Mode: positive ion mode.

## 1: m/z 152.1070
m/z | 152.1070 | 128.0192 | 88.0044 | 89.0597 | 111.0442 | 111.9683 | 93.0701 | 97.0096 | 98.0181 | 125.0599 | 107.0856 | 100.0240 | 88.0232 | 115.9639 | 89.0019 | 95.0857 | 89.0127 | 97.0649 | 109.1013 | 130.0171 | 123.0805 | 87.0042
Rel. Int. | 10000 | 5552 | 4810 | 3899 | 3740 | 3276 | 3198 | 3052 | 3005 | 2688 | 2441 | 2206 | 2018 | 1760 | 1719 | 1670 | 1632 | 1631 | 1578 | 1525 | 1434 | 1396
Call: Tentative composition C9H14NO+. Some main peaks are unassigned, so the spectrum may be mixed. RT = 104 s

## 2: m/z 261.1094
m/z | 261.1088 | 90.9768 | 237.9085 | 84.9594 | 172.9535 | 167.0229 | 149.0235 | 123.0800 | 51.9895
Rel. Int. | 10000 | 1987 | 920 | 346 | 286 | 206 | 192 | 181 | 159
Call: Tentative composition C13H18NaO4+. This ion alone may not settle the call. RT = 101 s

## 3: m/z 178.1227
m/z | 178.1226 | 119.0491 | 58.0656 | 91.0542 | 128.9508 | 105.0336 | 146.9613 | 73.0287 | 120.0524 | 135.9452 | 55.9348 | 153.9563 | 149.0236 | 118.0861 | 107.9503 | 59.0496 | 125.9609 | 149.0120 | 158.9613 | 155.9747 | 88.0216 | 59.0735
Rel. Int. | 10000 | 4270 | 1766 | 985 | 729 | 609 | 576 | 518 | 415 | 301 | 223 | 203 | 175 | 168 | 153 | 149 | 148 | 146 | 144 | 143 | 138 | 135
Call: C11H16NO+; most likely C11H16NO as [M]+. No structure assigned. RT = 99 s.
Possible structures for C11H16NO [M]+ (probability): trimethyl(phenacyl)azanium, C[N+](C)(C)CC(=O)c1ccccc1 (53%); something else (47%)
Fragment ions: 58.0656 C3H8N+; 91.0542 C7H7+; 105.0336 C7H5O+; 119.0491 C8H7O+; 178.1226 C11H16NO+ (precursor)

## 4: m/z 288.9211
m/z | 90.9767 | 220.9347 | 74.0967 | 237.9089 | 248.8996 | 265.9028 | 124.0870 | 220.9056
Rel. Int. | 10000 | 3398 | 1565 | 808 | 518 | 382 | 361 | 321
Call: Reads as inorganic or metal-containing ion. RT = 105 s

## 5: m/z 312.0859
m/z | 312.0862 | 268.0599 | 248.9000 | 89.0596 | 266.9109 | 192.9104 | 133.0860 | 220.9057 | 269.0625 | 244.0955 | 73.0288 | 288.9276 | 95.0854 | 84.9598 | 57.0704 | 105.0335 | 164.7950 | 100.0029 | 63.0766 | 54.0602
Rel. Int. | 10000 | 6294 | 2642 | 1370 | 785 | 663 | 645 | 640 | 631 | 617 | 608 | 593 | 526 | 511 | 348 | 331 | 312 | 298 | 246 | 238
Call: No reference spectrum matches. No confident formula. Small ions: 95.0854 C7H11+, 89.0596 C4H9O2+, 73.0288 C3H5O2+, 57.0704 C4H9+. RT = 101 s

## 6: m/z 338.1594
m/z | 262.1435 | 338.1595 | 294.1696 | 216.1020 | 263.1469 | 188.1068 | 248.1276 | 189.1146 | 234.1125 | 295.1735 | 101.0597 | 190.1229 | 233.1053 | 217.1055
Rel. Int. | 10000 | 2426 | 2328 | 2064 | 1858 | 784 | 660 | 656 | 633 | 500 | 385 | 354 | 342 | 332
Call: Tentative composition C17H24NO6+. RT = 99 s.
Fragment ions: 188.1068 C12H14NO+; 216.1020 C13H14NO2+; 234.1125 C13H16NO3+; 248.1276 C14H18NO3+; 262.1435 C15H20NO3+; 294.1696 C16H24NO4+; 338.1595 C17H24NO6+ (precursor)

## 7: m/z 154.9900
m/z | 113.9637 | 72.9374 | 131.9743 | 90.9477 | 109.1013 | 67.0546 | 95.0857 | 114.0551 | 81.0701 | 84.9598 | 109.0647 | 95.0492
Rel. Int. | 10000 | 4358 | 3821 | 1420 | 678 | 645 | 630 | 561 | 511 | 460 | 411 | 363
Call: Reads as inorganic or metal-containing ion. RT = 98 s

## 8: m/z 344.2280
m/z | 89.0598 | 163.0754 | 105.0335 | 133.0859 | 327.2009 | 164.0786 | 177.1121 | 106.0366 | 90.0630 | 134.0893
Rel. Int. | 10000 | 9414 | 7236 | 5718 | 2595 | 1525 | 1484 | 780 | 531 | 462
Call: [M+NH4]+ of C14H30O8, probably heptaethylene glycol, OCCOCCOCCOCCOCCOCCOCCO. Likely class: Organooxygen compounds. RT = 103 s.
Possible structures for C14H30O8 [M+NH4]+ (probability): heptaethylene glycol, OCCOCCOCCOCCOCCOCCOCCO (89%); something else (11%)
Fragment ions: 89.0598 C4H9O2+; 105.0335 C7H5O+; 133.0859 C6H13O3+; 163.0754 C10H11O2+; 177.1121 C8H17O4+; 327.2009 C14H31O8+

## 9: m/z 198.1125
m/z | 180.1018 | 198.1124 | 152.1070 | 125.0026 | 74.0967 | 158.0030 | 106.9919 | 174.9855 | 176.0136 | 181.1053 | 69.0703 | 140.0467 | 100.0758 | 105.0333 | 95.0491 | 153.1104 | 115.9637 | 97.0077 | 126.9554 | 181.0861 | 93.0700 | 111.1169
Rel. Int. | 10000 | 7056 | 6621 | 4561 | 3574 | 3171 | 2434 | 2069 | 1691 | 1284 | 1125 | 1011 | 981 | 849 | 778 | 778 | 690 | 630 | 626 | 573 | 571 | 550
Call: C10H16NO3+; most likely C10H15NO3 as [M+H]+. No structure assigned. RT = 102 s.
Fragment ions: 69.0703 C5H9+; 74.0967 C4H12N+; 93.0700 C7H9+; 95.0491 C6H7O+; 100.0758 C5H10NO+; 105.0333 C7H5O+; 111.1169 C8H15+; 140.0467 C7H8O3+•; 152.1070 C9H14NO+; 180.1018 C10H14NO2+; 181.0861 C10H13O3+; 198.1124 C10H16NO3+ (precursor)

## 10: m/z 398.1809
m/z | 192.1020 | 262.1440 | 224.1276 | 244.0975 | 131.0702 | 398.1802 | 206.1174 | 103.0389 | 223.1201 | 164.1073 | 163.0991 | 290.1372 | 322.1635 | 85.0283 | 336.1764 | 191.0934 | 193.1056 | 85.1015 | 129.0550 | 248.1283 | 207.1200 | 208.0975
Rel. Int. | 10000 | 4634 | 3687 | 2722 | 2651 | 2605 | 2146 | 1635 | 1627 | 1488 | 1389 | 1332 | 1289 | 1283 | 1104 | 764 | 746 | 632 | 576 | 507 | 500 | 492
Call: Tentative composition C19H28NO8+. A better scan would help confirm this. RT = 99 s.
Fragment ions: 85.0283 C4H5O2+; 85.1015 C6H13+; 103.0389 C4H7O3+; 129.0550 C6H9O3+; 131.0702 C6H11O3+; 163.0991 C10H13NO+•; 164.1073 C10H14NO+; 192.1020 C11H14NO2+; 206.1174 C12H16NO2+; 208.0975 C11H14NO3+; 223.1201 C12H17NO3+•; 224.1276 C12H18NO3+; 248.1283 C14H18NO3+; 262.1440 C15H20NO3+; 290.1372 C16H20NO4+; 322.1635 C17H24NO5+; 398.1802 C19H28NO8+ (precursor)

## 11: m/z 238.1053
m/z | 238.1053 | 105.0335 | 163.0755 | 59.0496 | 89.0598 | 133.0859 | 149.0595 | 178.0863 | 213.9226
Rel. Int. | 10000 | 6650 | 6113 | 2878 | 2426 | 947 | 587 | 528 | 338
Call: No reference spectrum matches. No confident formula. Small ions: 89.0598 C4H9O2+, 59.0496 C3H7O+. RT = 106 s

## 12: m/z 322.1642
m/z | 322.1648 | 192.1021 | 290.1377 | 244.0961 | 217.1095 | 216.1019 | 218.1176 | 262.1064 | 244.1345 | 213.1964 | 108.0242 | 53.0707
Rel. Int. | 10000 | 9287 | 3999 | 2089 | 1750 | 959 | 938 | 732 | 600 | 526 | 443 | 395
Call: Tentative composition C17H24NO5+. RT = 100 s.
Fragment ions: 192.1021 C11H14NO2+; 216.1019 C13H14NO2+; 217.1095 C13H15NO2+•; 218.1176 C13H16NO2+; 244.0961 C14H14NO3+; 244.1345 C15H18NO2+; 262.1064 C14H16NO4+; 290.1377 C16H20NO4+; 322.1648 C17H24NO5+ (precursor)

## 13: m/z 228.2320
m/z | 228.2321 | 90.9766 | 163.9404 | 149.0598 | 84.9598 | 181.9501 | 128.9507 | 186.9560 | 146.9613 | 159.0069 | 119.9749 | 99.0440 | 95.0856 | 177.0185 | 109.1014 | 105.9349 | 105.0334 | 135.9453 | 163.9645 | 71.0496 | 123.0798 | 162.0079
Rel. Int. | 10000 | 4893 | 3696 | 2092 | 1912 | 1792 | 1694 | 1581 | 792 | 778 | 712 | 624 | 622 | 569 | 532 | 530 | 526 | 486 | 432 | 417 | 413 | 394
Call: Tentative composition C14H30NO+. A better scan would help confirm this. Some main peaks are unassigned, so the spectrum may be mixed. RT = 106 s

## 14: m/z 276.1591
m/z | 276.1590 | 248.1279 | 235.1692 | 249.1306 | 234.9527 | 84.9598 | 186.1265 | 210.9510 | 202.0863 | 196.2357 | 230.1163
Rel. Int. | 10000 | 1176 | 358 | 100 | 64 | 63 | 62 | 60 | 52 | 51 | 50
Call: Tentative composition C16H22NO3+. RT = 102 s.
Fragment ions: 186.1265 C13H16N+; 202.0863 C12H12NO2+; 230.1163 C14H16NO2+; 248.1279 C14H18NO3+; 276.1590 C16H22NO3+ (precursor)

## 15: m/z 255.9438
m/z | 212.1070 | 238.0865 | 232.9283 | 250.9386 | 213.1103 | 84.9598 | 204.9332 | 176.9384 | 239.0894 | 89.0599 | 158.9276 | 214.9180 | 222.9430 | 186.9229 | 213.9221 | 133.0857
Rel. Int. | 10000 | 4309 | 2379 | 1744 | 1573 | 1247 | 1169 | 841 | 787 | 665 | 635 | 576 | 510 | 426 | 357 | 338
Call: Reads as inorganic or metal-containing ion. RT = 98 s

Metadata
Source: Homo sapiens
Acquired on: Q Exactive
Method: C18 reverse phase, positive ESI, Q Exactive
Extract: ethanol-water (9:1)
Run type: standard
